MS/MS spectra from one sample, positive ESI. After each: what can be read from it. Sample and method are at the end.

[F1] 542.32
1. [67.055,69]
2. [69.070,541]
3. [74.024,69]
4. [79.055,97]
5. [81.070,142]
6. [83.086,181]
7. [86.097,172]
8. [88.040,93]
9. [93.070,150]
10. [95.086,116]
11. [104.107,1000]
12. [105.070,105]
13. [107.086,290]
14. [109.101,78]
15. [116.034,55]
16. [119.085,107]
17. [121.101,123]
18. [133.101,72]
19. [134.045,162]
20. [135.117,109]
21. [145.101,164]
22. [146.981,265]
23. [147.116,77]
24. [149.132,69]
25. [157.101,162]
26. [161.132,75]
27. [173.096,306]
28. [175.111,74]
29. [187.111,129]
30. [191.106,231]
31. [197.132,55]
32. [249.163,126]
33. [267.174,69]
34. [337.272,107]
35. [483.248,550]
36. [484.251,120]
By mass alone: 161.132 C12H17+, 157.101 C12H13+, 149.132 C11H17+, 147.116 C11H15+, 145.101 C11H13+, 135.117 C10H15+, 133.101 C10H13+, 119.085 C9H11+, 116.034 C4H6NO3+, 109.101 C8H13+, 107.086 C8H11+, 105.070 C8H9+, 104.107 C5H14NO+, 95.086 C7H11+, 93.070 C7H9+, 88.040 C3H6NO2+. Often a marker: 104.107 (choline); isomers are possible. Eluted at 2930 s.

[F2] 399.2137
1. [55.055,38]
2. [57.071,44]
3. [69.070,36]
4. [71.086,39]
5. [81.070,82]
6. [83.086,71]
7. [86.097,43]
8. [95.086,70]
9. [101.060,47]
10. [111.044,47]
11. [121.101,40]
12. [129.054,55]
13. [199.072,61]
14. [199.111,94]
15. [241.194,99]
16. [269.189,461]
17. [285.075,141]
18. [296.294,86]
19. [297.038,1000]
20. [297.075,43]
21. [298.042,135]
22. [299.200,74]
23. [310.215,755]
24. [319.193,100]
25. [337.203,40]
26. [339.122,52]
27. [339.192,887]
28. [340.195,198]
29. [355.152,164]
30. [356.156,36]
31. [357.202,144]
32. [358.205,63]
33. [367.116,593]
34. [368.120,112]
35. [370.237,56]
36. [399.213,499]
By mass alone: 129.054 C6H9O3+, 95.086 C7H11+, 81.070 C6H9+. Eluted at 2922 s.

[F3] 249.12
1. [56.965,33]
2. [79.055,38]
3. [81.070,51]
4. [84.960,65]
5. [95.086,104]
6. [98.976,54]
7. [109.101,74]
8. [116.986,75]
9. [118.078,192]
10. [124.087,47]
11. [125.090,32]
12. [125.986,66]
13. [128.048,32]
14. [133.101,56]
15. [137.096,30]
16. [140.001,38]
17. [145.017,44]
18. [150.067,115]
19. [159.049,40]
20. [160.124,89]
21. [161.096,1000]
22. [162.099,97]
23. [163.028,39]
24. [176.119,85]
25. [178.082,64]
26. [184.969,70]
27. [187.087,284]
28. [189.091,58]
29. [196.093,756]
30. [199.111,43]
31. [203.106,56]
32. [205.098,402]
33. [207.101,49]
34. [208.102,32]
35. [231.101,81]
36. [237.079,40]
By mass alone: 109.101 C8H13+, 95.086 C7H11+. Eluted at 2926 s.

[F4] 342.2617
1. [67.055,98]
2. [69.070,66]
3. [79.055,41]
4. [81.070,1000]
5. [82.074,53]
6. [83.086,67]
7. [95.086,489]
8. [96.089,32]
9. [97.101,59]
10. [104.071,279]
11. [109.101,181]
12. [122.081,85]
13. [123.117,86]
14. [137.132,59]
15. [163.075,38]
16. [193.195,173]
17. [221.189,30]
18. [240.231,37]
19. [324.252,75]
By mass alone: 137.132 C10H17+, 123.117 C9H15+, 122.081 C4H12NO3+, 109.101 C8H13+, 104.071 C4H10NO2+, 97.101 C7H13+, 95.086 C7H11+. Eluted at 2934 s.

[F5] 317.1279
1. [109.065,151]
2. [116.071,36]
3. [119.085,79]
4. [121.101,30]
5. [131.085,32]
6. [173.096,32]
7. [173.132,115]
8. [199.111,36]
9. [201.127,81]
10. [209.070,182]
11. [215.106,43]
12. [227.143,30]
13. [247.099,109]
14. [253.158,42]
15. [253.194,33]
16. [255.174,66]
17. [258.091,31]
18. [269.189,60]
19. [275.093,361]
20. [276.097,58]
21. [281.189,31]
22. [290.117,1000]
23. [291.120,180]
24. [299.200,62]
Likely calcium adduct ion: CaC14H24NO3Na+. Estimated probability 0.63. Eluted at 2933 s.

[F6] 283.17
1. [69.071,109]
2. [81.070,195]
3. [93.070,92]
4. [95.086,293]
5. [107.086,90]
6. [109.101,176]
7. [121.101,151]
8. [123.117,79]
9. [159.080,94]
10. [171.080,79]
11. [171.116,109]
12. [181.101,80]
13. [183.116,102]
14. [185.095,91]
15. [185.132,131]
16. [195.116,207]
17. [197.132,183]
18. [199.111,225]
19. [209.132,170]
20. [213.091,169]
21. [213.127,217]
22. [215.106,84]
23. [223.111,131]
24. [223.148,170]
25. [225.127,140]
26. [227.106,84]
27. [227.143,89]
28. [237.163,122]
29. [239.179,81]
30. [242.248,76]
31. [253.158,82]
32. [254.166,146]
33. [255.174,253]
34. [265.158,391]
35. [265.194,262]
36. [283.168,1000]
By mass alone: 171.116 C13H15+, 159.080 C11H11O+, 123.117 C9H15+, 109.101 C8H13+, 107.086 C8H11+, 95.086 C7H11+, 93.070 C7H9+. Eluted at 2929 s.

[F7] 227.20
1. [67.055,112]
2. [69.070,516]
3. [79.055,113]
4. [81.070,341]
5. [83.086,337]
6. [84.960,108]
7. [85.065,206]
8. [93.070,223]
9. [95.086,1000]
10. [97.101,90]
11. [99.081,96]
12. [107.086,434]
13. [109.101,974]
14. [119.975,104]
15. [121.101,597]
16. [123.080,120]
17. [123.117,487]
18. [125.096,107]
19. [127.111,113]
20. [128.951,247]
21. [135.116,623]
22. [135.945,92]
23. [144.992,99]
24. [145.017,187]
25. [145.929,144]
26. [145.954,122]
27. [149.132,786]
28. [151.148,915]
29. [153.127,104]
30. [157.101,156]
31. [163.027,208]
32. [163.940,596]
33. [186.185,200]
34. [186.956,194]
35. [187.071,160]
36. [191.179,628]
By mass alone: 153.127 C10H17O+, 151.148 C11H19+, 127.111 C8H15O+, 125.096 C8H13O+, 123.117 C9H15+, 109.101 C8H13+, 99.081 C6H11O+, 97.101 C7H13+, 95.086 C7H11+, 85.065 C5H9O+. Eluted at 2927 s.

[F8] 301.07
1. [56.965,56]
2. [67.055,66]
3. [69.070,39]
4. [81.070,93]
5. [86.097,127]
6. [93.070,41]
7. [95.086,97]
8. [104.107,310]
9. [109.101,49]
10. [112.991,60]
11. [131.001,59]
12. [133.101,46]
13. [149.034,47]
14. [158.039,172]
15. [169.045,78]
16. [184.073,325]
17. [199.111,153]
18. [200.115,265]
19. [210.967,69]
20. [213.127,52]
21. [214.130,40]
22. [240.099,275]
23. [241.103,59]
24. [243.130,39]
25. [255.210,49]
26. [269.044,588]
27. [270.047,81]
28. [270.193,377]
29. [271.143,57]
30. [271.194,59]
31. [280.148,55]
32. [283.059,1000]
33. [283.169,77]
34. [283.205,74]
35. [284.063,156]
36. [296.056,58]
By mass alone: 104.107 C5H14NO+, 95.086 C7H11+. Often a marker: 104.107 (choline); isomers are possible. Eluted at 2929 s.

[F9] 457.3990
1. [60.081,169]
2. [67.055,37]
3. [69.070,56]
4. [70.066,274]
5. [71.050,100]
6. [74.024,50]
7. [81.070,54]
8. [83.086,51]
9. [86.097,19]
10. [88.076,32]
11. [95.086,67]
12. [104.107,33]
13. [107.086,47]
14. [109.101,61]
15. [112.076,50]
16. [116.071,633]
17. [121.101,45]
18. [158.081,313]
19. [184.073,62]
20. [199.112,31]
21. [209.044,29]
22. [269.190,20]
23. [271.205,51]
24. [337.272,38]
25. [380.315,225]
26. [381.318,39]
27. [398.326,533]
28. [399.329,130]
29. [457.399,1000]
By mass alone: 158.081 C7H12NO3+, 116.071 C5H10NO2+, 112.076 C6H10NO+, 109.101 C8H13+, 107.086 C8H11+, 104.107 C5H14NO+, 95.086 C7H11+. Eluted at 2930 s.

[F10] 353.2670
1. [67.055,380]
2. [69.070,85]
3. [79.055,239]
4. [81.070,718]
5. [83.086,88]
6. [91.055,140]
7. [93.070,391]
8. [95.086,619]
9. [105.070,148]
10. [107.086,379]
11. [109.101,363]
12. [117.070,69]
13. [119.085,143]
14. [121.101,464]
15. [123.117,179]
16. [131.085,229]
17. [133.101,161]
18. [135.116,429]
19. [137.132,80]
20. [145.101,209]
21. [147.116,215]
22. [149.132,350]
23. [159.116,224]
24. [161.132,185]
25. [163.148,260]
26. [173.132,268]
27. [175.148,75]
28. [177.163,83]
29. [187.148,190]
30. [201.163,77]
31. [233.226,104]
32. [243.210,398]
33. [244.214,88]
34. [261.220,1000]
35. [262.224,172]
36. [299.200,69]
By mass alone: 163.148 C12H19+, 161.132 C12H17+, 149.132 C11H17+, 147.116 C11H15+, 145.101 C11H13+, 137.132 C10H17+, 135.116 C10H15+, 133.101 C10H13+, 131.085 C10H11+, 123.117 C9H15+, 119.085 C9H11+, 117.070 C9H9+, 109.101 C8H13+, 107.086 C8H11+, 105.070 C8H9+, 95.086 C7H11+, 93.070 C7H9+, 91.055 C7H7+. Eluted at 2934 s.

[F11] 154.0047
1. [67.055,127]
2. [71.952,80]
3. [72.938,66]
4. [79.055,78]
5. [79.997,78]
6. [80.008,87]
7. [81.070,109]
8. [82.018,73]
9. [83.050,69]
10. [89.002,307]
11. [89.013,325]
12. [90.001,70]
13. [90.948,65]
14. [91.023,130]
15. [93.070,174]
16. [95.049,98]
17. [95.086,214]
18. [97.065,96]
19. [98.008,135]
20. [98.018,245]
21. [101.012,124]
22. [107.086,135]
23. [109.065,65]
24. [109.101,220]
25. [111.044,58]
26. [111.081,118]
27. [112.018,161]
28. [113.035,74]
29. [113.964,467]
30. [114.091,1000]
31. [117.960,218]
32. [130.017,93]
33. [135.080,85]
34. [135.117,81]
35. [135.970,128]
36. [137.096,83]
No confident match or formula. Eluted at 2930 s.

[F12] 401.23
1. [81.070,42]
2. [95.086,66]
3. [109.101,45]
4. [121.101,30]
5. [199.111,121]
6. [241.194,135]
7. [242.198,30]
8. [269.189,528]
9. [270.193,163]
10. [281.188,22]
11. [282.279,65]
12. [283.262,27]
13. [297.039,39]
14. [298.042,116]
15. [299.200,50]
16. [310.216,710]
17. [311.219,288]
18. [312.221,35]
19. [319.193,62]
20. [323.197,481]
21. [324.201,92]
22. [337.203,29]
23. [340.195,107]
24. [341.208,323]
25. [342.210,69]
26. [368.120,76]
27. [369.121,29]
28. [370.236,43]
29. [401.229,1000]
By mass alone: 109.101 C8H13+, 95.086 C7H11+. Eluted at 2929 s.

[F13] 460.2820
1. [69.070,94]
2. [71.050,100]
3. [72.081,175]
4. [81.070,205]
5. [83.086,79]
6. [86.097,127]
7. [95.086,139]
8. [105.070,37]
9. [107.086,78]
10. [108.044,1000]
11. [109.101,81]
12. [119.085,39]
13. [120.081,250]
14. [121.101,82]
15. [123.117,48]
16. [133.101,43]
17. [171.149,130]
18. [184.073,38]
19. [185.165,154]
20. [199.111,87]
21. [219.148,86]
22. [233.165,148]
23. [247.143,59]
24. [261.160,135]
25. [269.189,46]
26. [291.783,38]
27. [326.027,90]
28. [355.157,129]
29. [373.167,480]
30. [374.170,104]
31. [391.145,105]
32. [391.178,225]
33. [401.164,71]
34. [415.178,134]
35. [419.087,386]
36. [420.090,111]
By mass alone: 171.149 C9H19N2O+, 120.081 C8H10N+, 109.101 C8H13+, 108.044 C6H6NO+, 107.086 C8H11+, 95.086 C7H11+, 86.097 C5H12N+, 83.086 C6H11+. Often a marker: 120.081 (phenylalanine immonium); isomers are possible. Eluted at 2925 s.

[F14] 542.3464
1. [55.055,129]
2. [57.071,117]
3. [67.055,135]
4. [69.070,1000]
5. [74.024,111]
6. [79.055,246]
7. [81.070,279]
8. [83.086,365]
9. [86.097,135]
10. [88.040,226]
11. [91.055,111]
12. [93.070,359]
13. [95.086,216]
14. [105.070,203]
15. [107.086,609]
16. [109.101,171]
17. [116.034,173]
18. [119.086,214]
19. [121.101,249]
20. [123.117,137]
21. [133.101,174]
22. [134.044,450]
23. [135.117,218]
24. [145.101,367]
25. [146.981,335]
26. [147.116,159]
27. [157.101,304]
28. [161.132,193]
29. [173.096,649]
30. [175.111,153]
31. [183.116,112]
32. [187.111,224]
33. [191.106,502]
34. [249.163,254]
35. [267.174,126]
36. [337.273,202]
By mass alone: 161.132 C12H17+, 157.101 C12H13+, 147.116 C11H15+, 145.101 C11H13+, 135.117 C10H15+, 133.101 C10H13+, 123.117 C9H15+, 119.086 C9H11+, 116.034 C4H6NO3+, 109.101 C8H13+, 107.086 C8H11+, 105.070 C8H9+, 95.086 C7H11+, 93.070 C7H9+, 91.055 C7H7+, 88.040 C3H6NO2+. Eluted at 2924 s.

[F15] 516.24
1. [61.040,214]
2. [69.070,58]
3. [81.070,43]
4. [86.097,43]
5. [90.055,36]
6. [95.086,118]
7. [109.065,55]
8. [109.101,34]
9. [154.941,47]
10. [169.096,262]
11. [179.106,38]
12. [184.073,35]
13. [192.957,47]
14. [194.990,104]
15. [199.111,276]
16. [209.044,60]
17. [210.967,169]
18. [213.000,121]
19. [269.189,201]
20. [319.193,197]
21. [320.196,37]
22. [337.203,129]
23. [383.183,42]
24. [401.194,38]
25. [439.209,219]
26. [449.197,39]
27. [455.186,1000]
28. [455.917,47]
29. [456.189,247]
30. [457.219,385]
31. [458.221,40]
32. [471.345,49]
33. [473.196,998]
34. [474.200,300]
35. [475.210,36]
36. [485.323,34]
By mass alone: 169.096 C8H13N2O2+, 109.065 C7H9O+, 95.086 C7H11+. Eluted at 2926 s.

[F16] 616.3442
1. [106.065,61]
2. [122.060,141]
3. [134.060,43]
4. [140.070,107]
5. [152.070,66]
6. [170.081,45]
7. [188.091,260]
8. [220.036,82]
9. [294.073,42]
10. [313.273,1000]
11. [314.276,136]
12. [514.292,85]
By mass alone: 152.070 C8H10NO2+, 140.070 C7H10NO2+, 122.060 C7H8NO+, 106.065 C7H8N+. Eluted at 2921 s.

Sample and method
Sample origin: Aspergillus wentii
Mass spectrometer: Q Exactive
Project: FAC-MS A terreus
Keywords: FAC-MS
